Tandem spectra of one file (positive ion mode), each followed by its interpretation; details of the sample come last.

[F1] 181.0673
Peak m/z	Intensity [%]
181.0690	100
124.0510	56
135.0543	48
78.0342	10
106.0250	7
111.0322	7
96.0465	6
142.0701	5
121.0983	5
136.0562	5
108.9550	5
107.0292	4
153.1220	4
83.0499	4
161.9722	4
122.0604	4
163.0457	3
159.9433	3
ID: No confident match or formula. It comes off at 61 s.

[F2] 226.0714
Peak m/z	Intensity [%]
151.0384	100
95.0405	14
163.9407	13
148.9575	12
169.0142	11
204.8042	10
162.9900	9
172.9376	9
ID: Tentative composition C10H12NO5+. Estimated probability 0.61. It comes off at 63 s.
Fragment ions: 151.0384 C8H7O3+ (loss of C2H5NO2)

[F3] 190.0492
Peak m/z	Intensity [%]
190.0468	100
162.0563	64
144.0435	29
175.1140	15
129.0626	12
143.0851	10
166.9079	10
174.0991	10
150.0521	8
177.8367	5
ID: Neutral losses: CH2O2 to 144.0435. It comes off at 72 s.

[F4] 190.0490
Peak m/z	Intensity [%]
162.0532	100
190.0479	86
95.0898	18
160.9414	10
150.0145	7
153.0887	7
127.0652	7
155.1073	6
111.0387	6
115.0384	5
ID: Ion formula C10H8NO3+; adduct and structure open. A better scan would help confirm this. It comes off at 74 s.

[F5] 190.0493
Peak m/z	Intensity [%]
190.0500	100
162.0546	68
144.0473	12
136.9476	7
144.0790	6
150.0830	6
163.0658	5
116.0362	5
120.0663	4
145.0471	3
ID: Likely formula C10H7NO3 ([M+H]+, ion C10H8NO3+). A better scan would help confirm this. Estimated probability 0.91. It comes off at 74 s.
Fragment ions: 162.0546 C9H8NO2+ (loss of CO); 190.0500 precursor
Chance of each structure for C10H7NO3 [M+H]+: 0.25 Kynurenic acid, O=C(O)c1cc(=O)c2ccccc2[nH]1; 0.07 8-hydroxy-2-quinolinecarboxylic acid, O=C(O)c1ccc2cccc(O)c2n1; 0.68 something else

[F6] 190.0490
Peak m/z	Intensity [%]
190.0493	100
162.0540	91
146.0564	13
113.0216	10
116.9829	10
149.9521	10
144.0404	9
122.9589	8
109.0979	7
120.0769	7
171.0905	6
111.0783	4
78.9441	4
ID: Likely formula C10H7NO3 ([M+H]+, ion C10H8NO3+). A better scan would help confirm this. Estimated probability 0.92. It comes off at 75 s.
Fragment ions: 162.0540 C9H8NO2+ (loss of CO); 190.0493 precursor

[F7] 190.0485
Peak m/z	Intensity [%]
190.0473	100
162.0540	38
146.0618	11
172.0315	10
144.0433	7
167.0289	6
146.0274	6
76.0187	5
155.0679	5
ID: Neutral losses: CO to 162.0540, CH2O2 to 144.0433. Formula candidates: C10H8NO3+ 0.80. If right, neutral C10H7NO3, [M+H]+. Under C10H8NO3+: fragment formulas: 162.0540 C9H8NO2+, 144.0433 C9H6NO+. It comes off at 75 s.

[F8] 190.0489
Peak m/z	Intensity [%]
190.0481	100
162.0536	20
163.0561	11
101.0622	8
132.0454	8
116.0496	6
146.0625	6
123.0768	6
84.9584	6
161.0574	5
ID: Likely formula C10H7NO3 ([M+H]+, ion C10H8NO3+). It comes off at 76 s.

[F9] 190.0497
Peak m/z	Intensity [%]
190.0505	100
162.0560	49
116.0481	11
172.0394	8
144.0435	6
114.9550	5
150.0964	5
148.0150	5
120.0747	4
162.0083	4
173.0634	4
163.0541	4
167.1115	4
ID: Ion formula C10H8NO3+; adduct and structure open. A better scan would help confirm this. It comes off at 78 s.

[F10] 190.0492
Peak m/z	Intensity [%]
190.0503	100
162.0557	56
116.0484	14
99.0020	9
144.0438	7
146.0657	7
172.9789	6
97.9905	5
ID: Ion formula C10H8NO3+; adduct and structure open. A better scan would help confirm this. It comes off at 78 s.

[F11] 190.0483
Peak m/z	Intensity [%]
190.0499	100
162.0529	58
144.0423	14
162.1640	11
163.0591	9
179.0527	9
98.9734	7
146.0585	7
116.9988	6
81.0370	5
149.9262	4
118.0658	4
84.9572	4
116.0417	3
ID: Ion formula C10H8NO3+; adduct and structure open. A better scan would help confirm this. It comes off at 79 s.

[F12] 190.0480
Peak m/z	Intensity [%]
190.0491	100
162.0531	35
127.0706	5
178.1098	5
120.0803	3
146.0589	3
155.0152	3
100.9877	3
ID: Neutral losses: CO to 162.0531. It comes off at 80 s.

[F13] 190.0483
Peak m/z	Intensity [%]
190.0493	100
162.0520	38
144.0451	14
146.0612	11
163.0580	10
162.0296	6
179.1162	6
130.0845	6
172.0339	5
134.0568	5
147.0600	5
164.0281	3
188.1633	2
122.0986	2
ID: Tentative composition C10H8NO3+. A better scan would help confirm this. It comes off at 81 s.

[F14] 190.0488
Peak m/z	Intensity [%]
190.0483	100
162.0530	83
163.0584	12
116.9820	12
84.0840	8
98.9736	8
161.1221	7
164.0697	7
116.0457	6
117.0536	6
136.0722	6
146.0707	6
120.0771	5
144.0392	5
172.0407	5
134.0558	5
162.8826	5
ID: Tentative composition C10H8NO3+. A better scan would help confirm this. It comes off at 81 s.

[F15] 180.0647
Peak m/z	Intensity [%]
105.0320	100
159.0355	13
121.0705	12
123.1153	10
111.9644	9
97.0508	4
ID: Ion formula C9H10NO3+; adduct and structure open. A better scan would help confirm this. It comes off at 82 s.

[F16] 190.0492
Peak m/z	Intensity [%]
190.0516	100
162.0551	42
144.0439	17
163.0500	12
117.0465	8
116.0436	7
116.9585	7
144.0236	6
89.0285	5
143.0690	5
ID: Neutral losses: CO to 162.0551, CH2O2 to 144.0439. Formula candidates: C10H8NO3+ 0.91. If right, neutral C10H7NO3, [M+H]+. Under C10H8NO3+: main product ions: 162.0551 C9H8NO2+, 144.0439 C9H6NO+. It comes off at 82 s.

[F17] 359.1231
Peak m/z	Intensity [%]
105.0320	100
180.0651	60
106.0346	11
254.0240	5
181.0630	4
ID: Ion formula C18H19N2O6+; adduct and structure open. This ion alone may not settle the call. It comes off at 86 s.

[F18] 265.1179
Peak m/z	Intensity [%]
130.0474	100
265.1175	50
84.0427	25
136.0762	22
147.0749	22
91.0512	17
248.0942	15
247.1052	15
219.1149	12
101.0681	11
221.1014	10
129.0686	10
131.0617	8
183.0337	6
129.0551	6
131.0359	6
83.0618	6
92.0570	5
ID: Ion formula C13H17N2O4+; adduct and structure open. A better scan would help confirm this. It comes off at 99 s.

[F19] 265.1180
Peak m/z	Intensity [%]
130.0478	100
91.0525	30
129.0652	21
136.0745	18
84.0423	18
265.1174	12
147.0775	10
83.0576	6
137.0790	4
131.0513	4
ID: Ion formula C13H17N2O4+; adduct and structure open. A better scan would help confirm this. Much of the strong signal is not assigned to this ion. It comes off at 104 s.

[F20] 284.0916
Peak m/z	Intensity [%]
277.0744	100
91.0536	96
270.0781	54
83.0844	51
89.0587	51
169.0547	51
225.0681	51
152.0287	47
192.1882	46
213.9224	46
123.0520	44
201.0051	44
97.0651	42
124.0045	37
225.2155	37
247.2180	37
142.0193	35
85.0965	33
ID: By mass alone: 97.0651 C6H9O+, 91.0536 C7H7+, 89.0587 C4H9O2+, 83.0844 C6H11+. It comes off at 105 s.

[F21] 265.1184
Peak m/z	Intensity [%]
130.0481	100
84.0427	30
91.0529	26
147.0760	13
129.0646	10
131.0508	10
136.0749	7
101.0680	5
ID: Ion formula C13H17N2O4+; adduct and structure open. A better scan would help confirm this. Much of the strong signal is not assigned to this ion. It comes off at 108 s.

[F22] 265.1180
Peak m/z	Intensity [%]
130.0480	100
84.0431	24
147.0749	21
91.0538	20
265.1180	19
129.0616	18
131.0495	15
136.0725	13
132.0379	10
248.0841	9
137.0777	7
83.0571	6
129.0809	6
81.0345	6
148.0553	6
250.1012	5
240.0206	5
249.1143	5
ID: Ion formula C13H17N2O4+; adduct and structure open. A better scan would help confirm this. Much of the strong signal is not assigned to this ion. It comes off at 112 s.

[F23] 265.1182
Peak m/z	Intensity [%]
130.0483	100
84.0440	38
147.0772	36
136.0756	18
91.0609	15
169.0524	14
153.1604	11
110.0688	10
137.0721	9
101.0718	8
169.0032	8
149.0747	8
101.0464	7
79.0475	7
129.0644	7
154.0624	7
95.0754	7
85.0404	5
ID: Ion formula C13H17N2O4+; adduct and structure open. A better scan would help confirm this. Much of the strong signal is not assigned to this ion. It comes off at 113 s.

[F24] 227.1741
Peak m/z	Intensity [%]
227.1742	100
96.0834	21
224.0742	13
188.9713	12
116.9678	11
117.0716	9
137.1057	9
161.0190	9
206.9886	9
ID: Tentative composition C12H23N2O2+. A better scan would help confirm this. It comes off at 117 s.

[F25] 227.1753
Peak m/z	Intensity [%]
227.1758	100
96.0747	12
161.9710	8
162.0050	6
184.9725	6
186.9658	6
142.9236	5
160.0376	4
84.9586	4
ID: Tentative composition C12H23N2O2+. A better scan would help confirm this. It comes off at 118 s.

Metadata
Species: Homo sapiens
MS platform: maXis
This injection: method: reverse phase C18, ESI positive, maXis II; extract: methanol-water (1:1); clinical group: healthy; material: feces
Study: twin study
Repository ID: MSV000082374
